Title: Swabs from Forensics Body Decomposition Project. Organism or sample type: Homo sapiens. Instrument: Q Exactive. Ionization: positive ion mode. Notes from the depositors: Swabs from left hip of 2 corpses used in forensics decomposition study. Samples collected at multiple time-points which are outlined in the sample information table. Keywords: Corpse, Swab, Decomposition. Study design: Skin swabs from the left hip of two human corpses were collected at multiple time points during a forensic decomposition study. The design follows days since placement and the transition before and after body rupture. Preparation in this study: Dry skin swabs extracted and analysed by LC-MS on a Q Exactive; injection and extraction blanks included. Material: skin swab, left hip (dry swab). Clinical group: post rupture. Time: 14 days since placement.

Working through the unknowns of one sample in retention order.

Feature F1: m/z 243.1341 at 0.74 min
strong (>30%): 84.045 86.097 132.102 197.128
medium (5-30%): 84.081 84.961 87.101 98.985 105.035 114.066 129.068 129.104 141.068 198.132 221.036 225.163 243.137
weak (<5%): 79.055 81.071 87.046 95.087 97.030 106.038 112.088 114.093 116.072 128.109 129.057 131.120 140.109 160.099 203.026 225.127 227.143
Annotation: Ion C11H19N2O4+, likely [M+H]+ of C11H18N2O4; structure open. Class: Carboxylic acids and derivatives. This scan alone may not settle the call. Estimated probability 0.81.
Assigned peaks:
m/z 243.137 C11H19N2O4+ precursor
m/z 197.128 C10H17N2O2+ loss of CH2O2
m/z 132.102 C6H14NO2+
m/z 86.097 C5H12N+
m/z 84.081 C5H10N+
m/z 84.045 C4H6NO+
Structure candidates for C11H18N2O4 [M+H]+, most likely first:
Pyroglutamylleucine, CC(C)CC(NC(=O)C1CCC(=O)N1)C(=O)O, p=17%
PyroglutamylIsoleucine, CCC(C)C(NC(=O)C1CCC(=O)N1)C(=O)O, p=8%
2-[(5-oxopyrrolidine-2-carbonyl)amino]hexanoic acid, CCCCC(NC(=O)C1CCC(=O)N1)C(=O)O, p=3%
not listed, p=72%

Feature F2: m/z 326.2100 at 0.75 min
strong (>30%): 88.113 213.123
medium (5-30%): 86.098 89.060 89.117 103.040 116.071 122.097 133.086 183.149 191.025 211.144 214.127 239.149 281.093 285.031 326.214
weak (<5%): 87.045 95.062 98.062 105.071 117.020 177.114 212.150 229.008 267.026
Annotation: Low-mass fragments fit 122.097 C8H12N+, 116.071 C5H10NO2+, 89.060 C4H9O2+, 88.113 C5H14N+.

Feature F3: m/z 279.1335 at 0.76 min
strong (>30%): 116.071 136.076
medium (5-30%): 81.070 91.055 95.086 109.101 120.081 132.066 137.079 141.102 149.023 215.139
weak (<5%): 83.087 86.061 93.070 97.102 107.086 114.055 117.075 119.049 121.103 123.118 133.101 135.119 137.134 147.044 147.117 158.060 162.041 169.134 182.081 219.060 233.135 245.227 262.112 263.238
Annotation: [M+H]+ of C14H18N2O4; a weak lead is tyrosyl-proline, NC(Cc1ccc(O)cc1)C(=O)N1CCCC1C(=O)O or something close to it. Class: Carboxylic acids and derivatives. This scan alone may not settle the call. Estimated probability 0.69.
Assigned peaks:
m/z 182.081 C9H12NO3+ loss of C5H7NO
m/z 149.023 C8H5O3+
m/z 141.102 C7H13N2O+
m/z 136.076 C8H10NO+
m/z 132.066 C5H10NO3+
m/z 120.081 C8H10N+
m/z 119.049 C8H7O+
m/z 116.071 C5H10NO2+
m/z 109.101 C8H13+
m/z 97.102 C7H13+
m/z 95.086 C7H11+
m/z 93.070 C7H9+
m/z 91.055 C7H7+
m/z 81.070 C6H9+
Structure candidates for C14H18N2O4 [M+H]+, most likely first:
tyrosyl-proline, NC(Cc1ccc(O)cc1)C(=O)N1CCCC1C(=O)O, p=31%
not listed, p=69%

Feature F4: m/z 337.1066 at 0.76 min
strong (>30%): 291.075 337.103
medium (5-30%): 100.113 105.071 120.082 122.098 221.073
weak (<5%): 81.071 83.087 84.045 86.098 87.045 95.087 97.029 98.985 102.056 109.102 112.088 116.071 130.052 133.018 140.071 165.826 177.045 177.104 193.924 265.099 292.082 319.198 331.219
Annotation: Low-mass fragments fit 140.071 C7H10NO2+, 116.071 C5H10NO2+, 102.056 C4H8NO2+, 100.113 C6H14N+, 97.029 C5H5O2+, 84.045 C4H6NO+.

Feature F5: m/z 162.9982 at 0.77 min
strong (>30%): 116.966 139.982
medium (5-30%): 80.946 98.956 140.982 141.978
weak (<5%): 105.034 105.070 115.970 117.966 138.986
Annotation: Reads as inorganic or metal-containing ion. Estimated probability 0.80.

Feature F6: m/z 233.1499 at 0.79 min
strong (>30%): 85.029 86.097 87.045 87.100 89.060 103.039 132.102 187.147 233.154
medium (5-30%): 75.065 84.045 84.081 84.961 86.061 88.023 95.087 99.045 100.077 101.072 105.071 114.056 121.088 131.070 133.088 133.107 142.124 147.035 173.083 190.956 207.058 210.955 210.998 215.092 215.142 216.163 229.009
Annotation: Ion C10H21N2O4+, likely [M+H]+ of C10H20N2O4; structure open. Class: Carboxylic acids and derivatives. Estimated probability 0.76.
Assigned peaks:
m/z 132.102 C6H14NO2+
m/z 131.070 C6H11O3+
m/z 103.039 C4H7O3+
m/z 89.060 C4H9O2+
m/z 87.045 C4H7O2+
m/z 86.097 C5H12N+
m/z 85.029 C4H5O2+
m/z 84.081 C5H10N+
m/z 84.045 C4H6NO+

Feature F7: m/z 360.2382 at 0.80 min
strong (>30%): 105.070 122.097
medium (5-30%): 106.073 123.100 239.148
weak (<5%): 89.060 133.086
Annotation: Best ion formula, uncertain: C18H34NO6+. Estimated probability 0.78.
Assigned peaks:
m/z 239.148 C10H23O6+
m/z 105.070 C8H9+

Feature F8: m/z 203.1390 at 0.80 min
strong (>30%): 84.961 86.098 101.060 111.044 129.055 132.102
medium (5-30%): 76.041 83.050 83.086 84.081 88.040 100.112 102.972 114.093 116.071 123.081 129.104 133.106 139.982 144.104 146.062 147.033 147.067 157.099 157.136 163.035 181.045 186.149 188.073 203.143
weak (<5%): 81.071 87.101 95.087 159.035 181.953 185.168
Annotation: Ion C9H19N2O3+, likely [M+H]+ of C9H18N2O3; structure open. Class: Carboxylic acids and derivatives. Estimated probability 0.90.
Assigned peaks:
m/z 132.102 C6H14NO2+ loss of C3H5NO
m/z 129.055 C6H9O3+ loss of C3H10N2
m/z 123.081 C8H11O+ loss of CH8N2O2
m/z 116.071 C5H10NO2+ loss of C4H9NO
m/z 111.044 C6H7O2+ loss of C3H12N2O
m/z 101.060 C5H9O2+
m/z 100.112 C6H14N+
m/z 88.040 C3H6NO2+
m/z 84.081 C5H10N+
m/z 83.086 C6H11+
m/z 83.050 C5H7O+
Structure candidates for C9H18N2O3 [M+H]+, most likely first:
Ala-Leu, CC(C)CC(NC(=O)C(C)N)C(=O)O, p=36%
H-Beta-Ala-Leu-OH, CC(C)CC(NC(=O)CCN)C(=O)O, p=20%
Ala-Ile, CCC(C)C(NC(=O)C(C)N)C(=O)O, p=13%
not listed, p=31%

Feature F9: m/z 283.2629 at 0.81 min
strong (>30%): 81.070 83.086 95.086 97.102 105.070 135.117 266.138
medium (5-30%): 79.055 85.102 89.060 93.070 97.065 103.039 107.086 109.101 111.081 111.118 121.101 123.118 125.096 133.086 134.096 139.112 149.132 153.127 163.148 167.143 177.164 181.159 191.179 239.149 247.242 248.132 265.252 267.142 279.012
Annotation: Composition C18H35O2+; not identified further. Estimated probability 1.00.
Assigned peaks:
m/z 265.252 C18H33O+ loss of H2O
m/z 247.242 C18H31+ loss of 2 H2O
m/z 181.159 C12H21O+
m/z 167.143 C11H19O+
m/z 153.127 C10H17O+
m/z 149.132 C11H17+
m/z 139.112 C9H15O+
m/z 135.117 C10H15+
m/z 125.096 C8H13O+
m/z 111.081 C7H11O+
m/z 109.101 C8H13+
m/z 107.086 C8H11+
m/z 105.070 C8H9+
m/z 97.102 C7H13+
m/z 97.065 C6H9O+
m/z 95.086 C7H11+
m/z 93.070 C7H9+
m/z 85.102 C6H13+
m/z 83.086 C6H11+
m/z 81.070 C6H9+
m/z 79.055 C6H7+

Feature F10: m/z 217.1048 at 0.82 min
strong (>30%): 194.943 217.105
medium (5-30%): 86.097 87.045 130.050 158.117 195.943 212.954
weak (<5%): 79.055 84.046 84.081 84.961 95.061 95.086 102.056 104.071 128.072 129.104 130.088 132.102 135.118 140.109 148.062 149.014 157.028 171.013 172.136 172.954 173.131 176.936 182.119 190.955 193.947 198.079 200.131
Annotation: Reads as inorganic or metal-containing ion. This scan alone may not settle the call. Estimated probability 0.78.

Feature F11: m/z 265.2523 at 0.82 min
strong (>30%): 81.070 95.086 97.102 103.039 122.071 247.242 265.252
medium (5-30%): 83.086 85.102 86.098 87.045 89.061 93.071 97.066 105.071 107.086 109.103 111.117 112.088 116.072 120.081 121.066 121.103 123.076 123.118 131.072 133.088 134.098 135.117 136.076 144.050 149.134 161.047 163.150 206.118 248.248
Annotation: Precursor loses H2O to 247.242. Low-mass fragments fit 135.117 C10H15+, 111.117 C8H15+, 107.086 C8H11+, 97.102 C7H13+, 95.086 C7H11+, 83.086 C6H11+, 81.070 C6H9+.

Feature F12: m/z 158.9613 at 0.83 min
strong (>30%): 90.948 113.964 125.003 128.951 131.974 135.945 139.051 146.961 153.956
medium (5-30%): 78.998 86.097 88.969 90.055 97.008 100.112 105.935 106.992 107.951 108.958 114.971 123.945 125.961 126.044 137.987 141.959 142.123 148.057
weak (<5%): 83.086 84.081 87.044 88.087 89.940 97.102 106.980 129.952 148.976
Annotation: Reads as inorganic or metal-containing ion. Estimated probability 0.80.

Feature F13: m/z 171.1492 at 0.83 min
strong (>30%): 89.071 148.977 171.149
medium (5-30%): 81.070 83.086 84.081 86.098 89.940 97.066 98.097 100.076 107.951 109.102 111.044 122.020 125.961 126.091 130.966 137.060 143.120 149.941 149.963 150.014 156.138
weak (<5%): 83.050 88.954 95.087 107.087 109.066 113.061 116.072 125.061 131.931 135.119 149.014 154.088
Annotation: Best ion formula, uncertain: C9H19N2O+.

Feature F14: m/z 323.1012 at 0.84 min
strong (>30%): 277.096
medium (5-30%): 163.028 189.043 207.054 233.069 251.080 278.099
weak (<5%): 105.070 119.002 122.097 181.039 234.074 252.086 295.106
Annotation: Reads as metal adduct ion. Estimated probability 0.51.

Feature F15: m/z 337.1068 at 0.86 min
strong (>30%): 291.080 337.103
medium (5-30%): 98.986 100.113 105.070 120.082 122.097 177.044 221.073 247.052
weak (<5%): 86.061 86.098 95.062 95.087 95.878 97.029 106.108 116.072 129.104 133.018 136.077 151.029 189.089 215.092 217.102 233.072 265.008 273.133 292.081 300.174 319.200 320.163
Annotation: Low-mass fragments fit 136.077 C8H10NO+, 122.097 C8H12N+, 105.070 C8H9+, 97.029 C5H5O2+.

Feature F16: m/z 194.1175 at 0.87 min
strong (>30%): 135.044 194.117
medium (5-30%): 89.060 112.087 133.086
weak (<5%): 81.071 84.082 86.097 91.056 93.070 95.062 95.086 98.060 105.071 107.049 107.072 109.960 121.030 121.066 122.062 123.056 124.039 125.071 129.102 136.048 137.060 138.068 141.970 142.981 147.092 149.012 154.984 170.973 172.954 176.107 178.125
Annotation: Ion C11H16NO2+, likely [M+H]+ of C11H15NO2; structure open. Estimated probability 0.84.
Assigned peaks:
m/z 194.117 C11H16NO2+ precursor
m/z 176.107 C11H14NO+ loss of H2O
m/z 137.060 C8H9O2+ loss of C3H7N
m/z 135.044 C8H7O2+ loss of C3H9N
m/z 124.039 C6H6NO2+ loss of C5H10
m/z 107.049 C7H7O+ loss of C4H9NO
m/z 98.060 C5H8NO+ loss of C6H8O
m/z 95.086 C7H11+ loss of C4H5NO2
m/z 93.070 C7H9+
m/z 86.097 C5H12N+
Structure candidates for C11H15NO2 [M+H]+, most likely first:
CNC(C)Cc1cccc(C(=O)O)c1 (in silico), p=10%
4-[2-(methylamino)propyl]benzoic acid, CNC(C)Cc1ccc(C(=O)O)cc1, p=5%
1,3-Benzodioxolylbutanamine, CCC(N)Cc1ccc2c(c1)OCO2, p=4%
not listed, p=81%
